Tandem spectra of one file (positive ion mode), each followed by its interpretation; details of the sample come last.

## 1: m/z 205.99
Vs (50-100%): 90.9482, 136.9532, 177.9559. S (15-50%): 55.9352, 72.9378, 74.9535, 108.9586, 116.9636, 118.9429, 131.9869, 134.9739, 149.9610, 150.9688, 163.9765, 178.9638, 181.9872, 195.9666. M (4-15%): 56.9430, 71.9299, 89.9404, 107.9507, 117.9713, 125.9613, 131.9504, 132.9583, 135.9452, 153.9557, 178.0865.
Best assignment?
Likely inorganic or metal-containing ion. Confidence 0.80. Observed at 1.3 min.

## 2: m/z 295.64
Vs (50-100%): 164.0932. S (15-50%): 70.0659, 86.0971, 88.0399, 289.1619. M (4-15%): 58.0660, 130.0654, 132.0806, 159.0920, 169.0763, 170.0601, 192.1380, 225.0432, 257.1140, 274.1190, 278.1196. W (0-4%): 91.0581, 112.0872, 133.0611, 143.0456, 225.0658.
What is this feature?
Low-mass fragments fit 88.0399 C3H6NO2+, 86.0971 C5H12N+. Observed at 1.3 min.

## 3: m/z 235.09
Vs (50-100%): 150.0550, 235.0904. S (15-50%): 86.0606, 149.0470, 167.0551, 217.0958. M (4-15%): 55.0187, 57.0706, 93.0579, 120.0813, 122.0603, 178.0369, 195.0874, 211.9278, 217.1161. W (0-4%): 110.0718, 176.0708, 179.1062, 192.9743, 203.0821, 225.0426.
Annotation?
Low-mass fragments fit 122.0603 C7H8NO+. Observed at 1.3 min.

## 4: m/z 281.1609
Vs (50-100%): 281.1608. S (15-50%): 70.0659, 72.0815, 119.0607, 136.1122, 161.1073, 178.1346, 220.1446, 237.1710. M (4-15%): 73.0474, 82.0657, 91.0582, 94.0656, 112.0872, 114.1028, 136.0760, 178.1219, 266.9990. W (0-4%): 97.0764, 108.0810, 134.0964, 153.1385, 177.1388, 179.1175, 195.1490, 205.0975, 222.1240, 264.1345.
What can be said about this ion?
Low-mass fragments fit 161.1073 C10H13N2+, 136.1122 C9H14N+, 136.0760 C8H10NO+, 134.0964 C9H12N+, 119.0607 C7H7N2+, 114.1028 C5H12N3+, 112.0872 C5H10N3+, 108.0810 C7H10N+, 97.0764 C5H9N2+, 94.0656 C6H8N+, 82.0657 C5H8N+. Observed at 1.3 min.

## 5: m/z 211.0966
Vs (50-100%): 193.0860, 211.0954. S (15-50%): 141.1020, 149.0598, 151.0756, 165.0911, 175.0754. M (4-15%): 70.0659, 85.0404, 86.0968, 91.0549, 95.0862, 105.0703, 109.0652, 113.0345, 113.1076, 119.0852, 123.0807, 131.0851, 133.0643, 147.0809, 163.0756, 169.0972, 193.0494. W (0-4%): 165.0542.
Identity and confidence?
Low-mass fragments fit 169.0972 C8H13N2O2+, 123.0807 C8H11O+, 109.0652 C7H9O+, 105.0703 C8H9+, 95.0862 C7H11+, 91.0549 C7H7+. Observed at 1.3 min.

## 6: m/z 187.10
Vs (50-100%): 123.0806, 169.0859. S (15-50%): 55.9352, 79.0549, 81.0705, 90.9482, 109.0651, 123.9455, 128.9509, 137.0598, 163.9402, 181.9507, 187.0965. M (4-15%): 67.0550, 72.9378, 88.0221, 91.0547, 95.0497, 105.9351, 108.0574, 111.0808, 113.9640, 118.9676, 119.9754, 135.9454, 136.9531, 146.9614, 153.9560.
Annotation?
Low-mass fragments fit 81.0705 C6H9+, 79.0549 C6H7+. Observed at 1.3 min.

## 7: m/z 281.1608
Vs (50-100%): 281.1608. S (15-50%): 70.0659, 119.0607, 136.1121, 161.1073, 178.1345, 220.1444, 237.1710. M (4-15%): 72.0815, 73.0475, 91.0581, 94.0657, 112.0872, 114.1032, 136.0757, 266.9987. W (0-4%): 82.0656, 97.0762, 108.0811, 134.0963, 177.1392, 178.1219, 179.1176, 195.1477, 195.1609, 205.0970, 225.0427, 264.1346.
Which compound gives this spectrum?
Low-mass fragments fit 161.1073 C10H13N2+, 136.1121 C9H14N+, 136.0757 C8H10NO+, 134.0963 C9H12N+, 119.0607 C7H7N2+, 114.1032 C5H12N3+, 112.0872 C5H10N3+, 108.0811 C7H10N+, 97.0762 C5H9N2+, 94.0657 C6H8N+, 82.0656 C5H8N+. Observed at 1.3 min.

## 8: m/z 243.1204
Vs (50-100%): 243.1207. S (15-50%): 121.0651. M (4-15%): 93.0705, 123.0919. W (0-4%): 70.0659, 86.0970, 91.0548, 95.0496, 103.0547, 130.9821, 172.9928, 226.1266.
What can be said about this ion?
Low-mass fragments fit 123.0919 C7H11N2+, 103.0547 C8H7+, 93.0705 C7H9+, 91.0548 C7H7+. Observed at 1.3 min.

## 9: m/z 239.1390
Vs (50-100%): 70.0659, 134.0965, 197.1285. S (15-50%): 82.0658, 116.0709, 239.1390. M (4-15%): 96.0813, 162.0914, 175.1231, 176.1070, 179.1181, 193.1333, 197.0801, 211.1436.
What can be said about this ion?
Low-mass fragments fit 162.0914 C10H12NO+, 134.0965 C9H12N+, 116.0709 C5H10NO2+, 96.0813 C6H10N+, 82.0658 C5H8N+. Observed at 1.3 min.

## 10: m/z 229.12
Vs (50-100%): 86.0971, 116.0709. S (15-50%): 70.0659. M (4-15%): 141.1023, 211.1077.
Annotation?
Low-mass fragments fit 116.0709 C5H10NO2+, 86.0971 C5H12N+. Observed at 1.3 min.

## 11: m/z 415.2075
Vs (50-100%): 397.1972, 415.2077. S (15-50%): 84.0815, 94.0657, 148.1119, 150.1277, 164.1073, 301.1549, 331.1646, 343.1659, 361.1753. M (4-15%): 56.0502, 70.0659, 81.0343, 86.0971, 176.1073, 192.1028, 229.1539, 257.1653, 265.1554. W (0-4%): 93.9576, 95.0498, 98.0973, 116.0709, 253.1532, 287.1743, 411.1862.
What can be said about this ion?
Low-mass fragments fit 164.1073 C10H14NO+, 150.1277 C10H16N+, 94.0657 C6H8N+, 86.0971 C5H12N+. Observed at 1.3 min.

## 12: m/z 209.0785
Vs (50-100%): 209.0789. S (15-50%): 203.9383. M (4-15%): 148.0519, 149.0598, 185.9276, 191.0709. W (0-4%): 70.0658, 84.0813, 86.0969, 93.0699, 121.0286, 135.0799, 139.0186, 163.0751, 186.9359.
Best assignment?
Low-mass fragments fit 70.0658 C4H8N+. Observed at 1.4 min.

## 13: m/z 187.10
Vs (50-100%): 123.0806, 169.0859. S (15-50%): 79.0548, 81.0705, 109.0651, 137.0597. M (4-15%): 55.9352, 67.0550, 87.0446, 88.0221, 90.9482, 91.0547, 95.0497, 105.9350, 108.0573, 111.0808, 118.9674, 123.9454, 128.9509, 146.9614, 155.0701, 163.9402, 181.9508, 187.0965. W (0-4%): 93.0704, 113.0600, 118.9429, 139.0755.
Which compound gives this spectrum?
Low-mass fragments fit 81.0705 C6H9+, 79.0548 C6H7+. Observed at 1.4 min.

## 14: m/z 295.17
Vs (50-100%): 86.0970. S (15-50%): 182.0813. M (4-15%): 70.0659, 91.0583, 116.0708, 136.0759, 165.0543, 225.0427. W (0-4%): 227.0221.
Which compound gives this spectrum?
Low-mass fragments fit 86.0970 C5H12N+. Observed at 1.4 min.

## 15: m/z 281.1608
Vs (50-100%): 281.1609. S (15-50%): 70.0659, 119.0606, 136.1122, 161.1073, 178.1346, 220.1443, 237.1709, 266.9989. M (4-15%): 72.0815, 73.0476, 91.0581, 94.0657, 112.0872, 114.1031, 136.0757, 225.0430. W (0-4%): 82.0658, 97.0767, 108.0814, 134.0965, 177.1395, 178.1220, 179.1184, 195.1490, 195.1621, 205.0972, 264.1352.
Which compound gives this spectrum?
Low-mass fragments fit 161.1073 C10H13N2+, 136.1122 C9H14N+, 136.0757 C8H10NO+, 134.0965 C9H12N+, 119.0606 C7H7N2+, 114.1031 C5H12N3+, 112.0872 C5H10N3+, 108.0814 C7H10N+, 97.0767 C5H9N2+, 94.0657 C6H8N+. Observed at 1.4 min.

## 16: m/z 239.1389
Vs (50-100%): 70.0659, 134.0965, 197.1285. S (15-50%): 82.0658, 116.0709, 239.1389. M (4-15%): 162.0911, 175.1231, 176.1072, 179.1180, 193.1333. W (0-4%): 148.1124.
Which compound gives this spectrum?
Low-mass fragments fit 134.0965 C9H12N+, 116.0709 C5H10NO2+, 82.0658 C5H8N+. Observed at 1.4 min.

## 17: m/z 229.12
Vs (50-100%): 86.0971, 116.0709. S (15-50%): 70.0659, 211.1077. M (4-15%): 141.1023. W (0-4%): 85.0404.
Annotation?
Low-mass fragments fit 141.1023 C7H13N2O+, 116.0709 C5H10NO2+, 86.0971 C5H12N+. Observed at 1.4 min.

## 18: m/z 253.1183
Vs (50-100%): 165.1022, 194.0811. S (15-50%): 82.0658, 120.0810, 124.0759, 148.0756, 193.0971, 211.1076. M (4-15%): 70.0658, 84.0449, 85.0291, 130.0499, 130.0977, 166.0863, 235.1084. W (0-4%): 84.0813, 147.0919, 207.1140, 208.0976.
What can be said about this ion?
Low-mass fragments fit 165.1022 C9H13N2O+, 148.0756 C9H10NO+, 130.0977 C5H12N3O+, 130.0499 C5H8NO3+, 124.0759 C7H10NO+, 120.0810 C8H10N+, 85.0291 C4H5O2+, 84.0449 C4H6NO+, 82.0658 C5H8N+. Observed at 1.4 min.

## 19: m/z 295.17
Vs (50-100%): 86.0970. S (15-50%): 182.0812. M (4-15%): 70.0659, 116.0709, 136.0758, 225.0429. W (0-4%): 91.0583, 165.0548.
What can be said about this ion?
Low-mass fragments fit 116.0709 C5H10NO2+, 86.0970 C5H12N+. Observed at 1.4 min.

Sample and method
Sample origin: Nigrospora oryzae
Mass spectrometer: Q Exactive Plus
Preparation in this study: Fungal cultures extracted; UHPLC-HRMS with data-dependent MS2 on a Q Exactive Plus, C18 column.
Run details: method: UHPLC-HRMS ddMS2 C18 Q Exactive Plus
Dataset: environmental fungi dataset 01
